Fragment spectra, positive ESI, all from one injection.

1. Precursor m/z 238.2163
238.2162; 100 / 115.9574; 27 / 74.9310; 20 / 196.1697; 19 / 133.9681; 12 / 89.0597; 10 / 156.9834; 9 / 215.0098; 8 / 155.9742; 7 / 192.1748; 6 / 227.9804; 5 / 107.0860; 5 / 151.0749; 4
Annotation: Mass differences fit C3H6 to 196.1697, C2H6O to 192.1748. Formula: undetermined. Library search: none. Retention 313 s.

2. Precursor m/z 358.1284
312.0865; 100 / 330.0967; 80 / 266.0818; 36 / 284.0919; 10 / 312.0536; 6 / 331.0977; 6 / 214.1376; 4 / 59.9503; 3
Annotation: Likely formula C19H19NO6 ([M+H]+, ion C19H20NO6+). Retention 255 s.
Structure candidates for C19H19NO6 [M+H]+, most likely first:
  CCOC(=O)c1cn2c(cc1=O)-c1cc3c(cc1CC2)OCC(O)CO3: 0.10
  something else: 0.90
Fragment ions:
  266.0818 C16H12NO3+ (C3H8O3 lost)
  284.0919 C16H14NO4+ (C3H6O2 lost)
  312.0865 C17H14NO5+ (C2H6O lost)
  330.0967 C17H16NO6+ (C2H4 lost)

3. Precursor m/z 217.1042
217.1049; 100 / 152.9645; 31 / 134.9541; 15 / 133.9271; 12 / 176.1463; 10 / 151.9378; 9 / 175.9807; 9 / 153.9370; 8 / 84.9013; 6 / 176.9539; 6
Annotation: Ion formula probably C14H17S+. Another ion of the same compound would help confirm this. Retention 268 s.

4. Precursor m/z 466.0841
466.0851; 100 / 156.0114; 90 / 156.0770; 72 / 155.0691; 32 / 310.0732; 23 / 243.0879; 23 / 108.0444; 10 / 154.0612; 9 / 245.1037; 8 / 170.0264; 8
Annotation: [M+H]+ of C18H19N5O6S2, probably COc1cc(NS(=O)(=O)c2ccc(NS(=O)(=O)c3ccc(N)cc3)cc2)nc(OC)n1. Class: Benzene and substituted derivatives. Retention 257 s.
Structure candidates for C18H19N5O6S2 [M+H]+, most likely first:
  COc1cc(NS(=O)(=O)c2ccc(NS(=O)(=O)c3ccc(N)cc3)cc2)nc(OC)n1: 0.74
  something else: 0.26
Fragment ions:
  108.0444 C6H6NO+
  154.0612 C6H8N3O2+ (piece *Nc1cc(OC)nc(OC)n1)
  155.0691 C6H9N3O2+•
  156.0114 C6H6NO2S+ (piece *S(=O)(=O)c1ccc(N)cc1)
  156.0770 C6H10N3O2+ (piece *Nc1cc(OC)nc(OC)n1)
  170.0264 C7H8NO2S+
  245.1037 C12H13N4O2+
  466.0851 C18H20N5O6S2+ precursor

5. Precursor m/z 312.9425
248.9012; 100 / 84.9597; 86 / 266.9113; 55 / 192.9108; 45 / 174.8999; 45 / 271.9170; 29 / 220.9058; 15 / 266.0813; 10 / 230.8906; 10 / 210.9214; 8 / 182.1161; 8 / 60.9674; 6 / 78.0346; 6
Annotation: Likely inorganic or metal-containing ion. Retention 272 s.

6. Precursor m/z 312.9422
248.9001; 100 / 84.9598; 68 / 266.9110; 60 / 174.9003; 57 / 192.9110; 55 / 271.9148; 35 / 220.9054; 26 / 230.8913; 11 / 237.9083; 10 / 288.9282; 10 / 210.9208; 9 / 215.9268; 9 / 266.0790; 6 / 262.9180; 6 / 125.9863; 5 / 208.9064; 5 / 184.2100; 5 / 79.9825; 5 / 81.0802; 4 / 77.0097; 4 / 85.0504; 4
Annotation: Likely inorganic or metal-containing ion. Retention 317 s.

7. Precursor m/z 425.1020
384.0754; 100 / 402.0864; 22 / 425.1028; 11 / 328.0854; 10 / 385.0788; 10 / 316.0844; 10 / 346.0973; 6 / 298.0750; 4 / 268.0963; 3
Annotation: Formula candidates: C18H21N2O8S+ (score 0.15, explains 74%). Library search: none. Retention 296 s.

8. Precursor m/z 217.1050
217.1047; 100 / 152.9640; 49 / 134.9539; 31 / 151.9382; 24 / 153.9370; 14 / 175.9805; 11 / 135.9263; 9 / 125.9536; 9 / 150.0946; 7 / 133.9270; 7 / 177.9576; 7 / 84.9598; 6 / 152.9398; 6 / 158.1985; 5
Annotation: Likely inorganic or metal-containing ion. Retention 307 s.

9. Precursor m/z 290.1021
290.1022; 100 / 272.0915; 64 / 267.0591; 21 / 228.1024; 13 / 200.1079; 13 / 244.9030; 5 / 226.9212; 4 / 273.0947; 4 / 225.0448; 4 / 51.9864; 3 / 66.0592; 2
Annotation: Ion formula probably C15H16NO5+. Another ion of the same compound would help confirm this. Retention 252 s.
Fragment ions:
  200.1079 C13H14NO+ (C2H2O4 lost)
  228.1024 C14H14NO2+ (CH2O3 lost)
  272.0915 C15H14NO4+ (H2O lost)
  290.1022 C15H16NO5+ precursor

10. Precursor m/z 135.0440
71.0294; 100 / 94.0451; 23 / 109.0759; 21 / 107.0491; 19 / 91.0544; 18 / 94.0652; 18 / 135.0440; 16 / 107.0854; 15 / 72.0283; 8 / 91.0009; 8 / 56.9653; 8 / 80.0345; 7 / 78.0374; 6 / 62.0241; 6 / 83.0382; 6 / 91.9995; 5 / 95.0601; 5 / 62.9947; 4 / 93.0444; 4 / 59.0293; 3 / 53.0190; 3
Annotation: Ion formula probably C8H7O2+. May be an in-source fragment. Some main peaks are unassigned, so the spectrum may be mixed. Retention 275 s.

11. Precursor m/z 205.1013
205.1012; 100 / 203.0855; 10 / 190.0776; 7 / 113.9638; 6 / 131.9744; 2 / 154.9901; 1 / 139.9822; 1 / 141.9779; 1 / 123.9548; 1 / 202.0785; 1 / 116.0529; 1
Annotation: Ion formula probably C16H13+. Retention 262 s.

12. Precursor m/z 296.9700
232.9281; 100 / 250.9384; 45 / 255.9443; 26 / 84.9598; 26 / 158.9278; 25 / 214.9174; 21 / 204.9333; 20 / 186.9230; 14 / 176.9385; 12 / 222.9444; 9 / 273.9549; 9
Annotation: Likely inorganic or metal-containing ion. Retention 253 s.

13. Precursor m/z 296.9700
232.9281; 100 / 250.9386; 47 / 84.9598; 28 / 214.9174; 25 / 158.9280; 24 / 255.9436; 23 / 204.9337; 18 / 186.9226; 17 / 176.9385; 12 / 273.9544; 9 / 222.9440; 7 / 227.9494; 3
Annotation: Likely inorganic or metal-containing ion. Retention 283 s.

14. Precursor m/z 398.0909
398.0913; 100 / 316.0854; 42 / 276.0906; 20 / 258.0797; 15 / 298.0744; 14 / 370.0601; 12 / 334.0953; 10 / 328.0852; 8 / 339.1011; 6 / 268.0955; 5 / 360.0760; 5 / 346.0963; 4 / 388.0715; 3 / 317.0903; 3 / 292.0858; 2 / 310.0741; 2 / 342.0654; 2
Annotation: Mass differences fit C2H4 to 370.0601. Formula candidates: C17H20NO8S+ (score 0.40, explains 89%). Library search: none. Retention 320 s.

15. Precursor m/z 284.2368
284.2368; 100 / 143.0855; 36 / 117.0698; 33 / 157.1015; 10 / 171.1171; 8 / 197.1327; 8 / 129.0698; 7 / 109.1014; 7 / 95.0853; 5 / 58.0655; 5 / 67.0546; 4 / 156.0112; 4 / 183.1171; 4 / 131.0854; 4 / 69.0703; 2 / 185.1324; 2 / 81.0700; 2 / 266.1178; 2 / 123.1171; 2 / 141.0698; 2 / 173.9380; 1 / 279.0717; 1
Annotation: Likely formula C20H29N ([M+H]+, ion C20H30N+). Retention 306 s.
Structure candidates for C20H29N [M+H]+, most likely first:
  CN(C)CCC=C1c2ccccc2CCC2CCCCC12: 0.28
  something else: 0.72
Fragment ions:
  58.0655 C3H8N+
  67.0546 C5H7+
  69.0703 C5H9+
  81.0700 C6H9+
  95.0853 C7H11+ (C13H19N lost)
  109.1014 C8H13+ (C12H17N lost)
  117.0698 C9H9+ (C11H21N lost)
  123.1171 C9H15+ (C11H15N lost)
  129.0698 C10H9+ (C10H21N lost)
  131.0854 C10H11+ (C10H19N lost)
  141.0698 C11H9+ (C9H21N lost)
  143.0855 C11H11+ (C9H19N lost)
  157.1015 C12H13+ (C8H17N lost)
  171.1171 C13H15+ (C7H15N lost)
  183.1171 C14H15+ (C6H15N lost)
  185.1324 C14H17+ (C6H13N lost)
  197.1327 C15H17+ (C5H13N lost)
  284.2368 C20H30N+ precursor

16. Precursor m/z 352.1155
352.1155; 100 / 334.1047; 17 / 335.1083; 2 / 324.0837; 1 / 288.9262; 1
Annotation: Ion formula probably C18H19NNaO5+. Another ion of the same compound would help confirm this. Retention 255 s.
Fragment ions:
  324.0837 C16H15NNaO5+ (C2H4 lost)
  334.1047 C18H17NNaO4+ (H2O lost)
  352.1155 C18H19NNaO5+ precursor

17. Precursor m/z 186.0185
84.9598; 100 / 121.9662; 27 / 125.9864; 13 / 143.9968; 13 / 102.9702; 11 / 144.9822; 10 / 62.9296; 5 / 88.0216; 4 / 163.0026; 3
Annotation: Probably not a sample metabolite as such: calcium adduct ion, CaC4H8N3O3+. Retention 277 s.

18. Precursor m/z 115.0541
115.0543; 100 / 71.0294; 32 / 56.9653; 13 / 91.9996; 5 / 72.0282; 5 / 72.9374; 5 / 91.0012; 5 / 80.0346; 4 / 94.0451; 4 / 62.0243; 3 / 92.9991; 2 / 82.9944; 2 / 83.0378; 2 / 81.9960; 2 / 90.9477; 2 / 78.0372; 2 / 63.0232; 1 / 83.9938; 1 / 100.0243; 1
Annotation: Ion formula probably C9H7+. The call may need more than this one scan. Retention 260 s.

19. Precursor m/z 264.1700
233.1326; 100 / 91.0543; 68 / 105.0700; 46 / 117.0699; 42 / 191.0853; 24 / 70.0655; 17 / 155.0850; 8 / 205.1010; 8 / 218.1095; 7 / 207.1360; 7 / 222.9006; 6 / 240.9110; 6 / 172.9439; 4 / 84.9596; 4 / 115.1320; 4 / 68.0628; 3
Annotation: Formula: undetermined. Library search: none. Retention 258 s.

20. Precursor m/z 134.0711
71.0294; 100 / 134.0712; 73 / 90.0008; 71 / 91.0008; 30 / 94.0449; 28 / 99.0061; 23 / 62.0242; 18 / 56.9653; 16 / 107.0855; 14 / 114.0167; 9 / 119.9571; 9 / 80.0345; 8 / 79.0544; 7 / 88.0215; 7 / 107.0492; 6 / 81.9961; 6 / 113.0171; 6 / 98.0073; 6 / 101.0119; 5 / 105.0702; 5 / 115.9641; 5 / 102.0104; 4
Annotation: Ion formula probably C7H8N3+. The call may need more than this one scan. Some main peaks are unassigned, so the spectrum may be mixed. Retention 311 s.

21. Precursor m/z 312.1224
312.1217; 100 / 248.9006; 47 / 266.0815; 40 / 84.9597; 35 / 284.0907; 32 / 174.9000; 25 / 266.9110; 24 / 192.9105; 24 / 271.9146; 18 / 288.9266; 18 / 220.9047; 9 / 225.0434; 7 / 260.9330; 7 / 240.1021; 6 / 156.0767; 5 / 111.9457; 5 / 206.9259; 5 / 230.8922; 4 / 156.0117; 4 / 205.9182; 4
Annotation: The ion is C18H18NO4+. Some main peaks are unassigned, so the spectrum may be mixed. Retention 256 s.

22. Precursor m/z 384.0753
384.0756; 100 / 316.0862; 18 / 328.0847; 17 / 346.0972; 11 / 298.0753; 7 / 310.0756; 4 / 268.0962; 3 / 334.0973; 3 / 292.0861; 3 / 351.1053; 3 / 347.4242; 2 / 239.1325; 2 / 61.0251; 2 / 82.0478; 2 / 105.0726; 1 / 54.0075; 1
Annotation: Mass differences fit C2H2O3 to 310.0756, C3H2O3 to 298.0753. Formula: undetermined. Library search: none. Retention 295 s.

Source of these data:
Source: Mus musculus
Mass spectrometer: Q Exactive
Sample metadata: method: C18 reverse phase, positive mode, Q Exactive; strain: C57BL/6N; extract: methanol-water (4:1); material: serum
Project: ONR Primary - plasma
